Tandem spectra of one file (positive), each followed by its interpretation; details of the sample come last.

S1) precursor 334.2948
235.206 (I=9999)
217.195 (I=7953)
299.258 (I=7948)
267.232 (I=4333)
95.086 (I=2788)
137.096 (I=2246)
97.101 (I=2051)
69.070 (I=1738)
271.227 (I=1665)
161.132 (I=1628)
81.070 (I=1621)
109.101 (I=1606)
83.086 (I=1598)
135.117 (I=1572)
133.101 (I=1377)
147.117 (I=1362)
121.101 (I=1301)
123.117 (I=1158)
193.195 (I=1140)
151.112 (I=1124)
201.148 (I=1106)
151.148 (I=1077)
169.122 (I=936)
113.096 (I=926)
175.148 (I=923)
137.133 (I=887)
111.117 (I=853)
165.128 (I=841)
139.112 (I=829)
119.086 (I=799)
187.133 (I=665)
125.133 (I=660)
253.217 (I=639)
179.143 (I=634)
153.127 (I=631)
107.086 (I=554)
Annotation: [M+NH4]+ of C18H36O4; a weak lead is methyl 10-hydroxy-9-methoxyhexadecanoate, CCCCCCC(O)C(CCCCCCCC(=O)OC)OC or something close to it. Retention 1353 s.
Peaks:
69.070 C5H9+
81.070 C6H9+
83.086 C6H11+
95.086 C7H11+
97.101 C7H13+
107.086 C8H11+
109.101 C8H13+
111.117 C8H15+
113.096 C7H13O+
119.086 C9H11+
123.117 C9H15+
125.133 C9H17+
133.101 C10H13+
135.117 C10H15+
137.096 C9H13O+
137.133 C10H17+
139.112 C9H15O+
147.117 C11H15+
151.112 C10H15O+
151.148 C11H19+
153.127 C10H17O+
161.132 C12H17+
165.128 C11H17O+
169.122 C10H17O2+
175.148 C13H19+
179.143 C12H19O+
217.195 C16H25+
235.206 C16H27O+ (loss of C2H13NO3)
253.217 C16H29O2+ (loss of C2H11NO2)
267.232 C17H31O2+ (loss of CH9NO2)
271.227 C16H31O3+ (loss of C2H9NO)
299.258 C18H35O3+ (loss of H2O + NH3)
Candidates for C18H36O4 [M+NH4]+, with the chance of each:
methyl 10-hydroxy-9-methoxyhexadecanoate, CCCCCCC(O)C(CCCCCCCC(=O)OC)OC: 27%
not listed: 73%

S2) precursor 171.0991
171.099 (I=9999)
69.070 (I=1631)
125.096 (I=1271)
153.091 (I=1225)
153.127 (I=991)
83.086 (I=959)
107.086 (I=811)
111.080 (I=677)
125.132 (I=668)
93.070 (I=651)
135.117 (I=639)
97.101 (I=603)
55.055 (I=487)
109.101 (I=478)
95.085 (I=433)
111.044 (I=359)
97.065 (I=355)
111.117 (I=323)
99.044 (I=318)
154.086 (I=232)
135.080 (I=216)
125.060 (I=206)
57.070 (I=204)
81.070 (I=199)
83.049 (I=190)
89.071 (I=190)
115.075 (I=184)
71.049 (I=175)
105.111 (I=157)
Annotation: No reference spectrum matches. Formula: undetermined. Small ions: 125.060 C7H9O2+, 115.075 C6H11O2+, 111.044 C6H7O2+, 99.044 C5H7O2+, 97.065 C6H9O+, 57.070 C4H9+. Retention 1359 s.

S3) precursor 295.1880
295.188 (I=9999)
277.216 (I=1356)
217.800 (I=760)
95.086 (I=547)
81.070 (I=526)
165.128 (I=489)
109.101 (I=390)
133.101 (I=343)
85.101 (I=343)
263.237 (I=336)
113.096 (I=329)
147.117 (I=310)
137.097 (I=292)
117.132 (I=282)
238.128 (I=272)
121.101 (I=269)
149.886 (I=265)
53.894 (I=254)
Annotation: Ion C15H28NaO4+, likely [M+Na]+ of C15H28O4; structure open. This ion alone may not settle the call. Retention 1356 s.
Peaks:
81.070 C6H9+
85.101 C6H13+
95.086 C7H11+
109.101 C8H13+
113.096 C7H13O+
133.101 C10H13+
137.097 C9H13O+
147.117 C11H15+
165.128 C11H17O+
295.188 C15H28NaO4+ (precursor)

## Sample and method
Source given for the study: environmental samples
Sample: method: laboratory 24; material: algae extract; extract: PPL solid-phase extraction
Study: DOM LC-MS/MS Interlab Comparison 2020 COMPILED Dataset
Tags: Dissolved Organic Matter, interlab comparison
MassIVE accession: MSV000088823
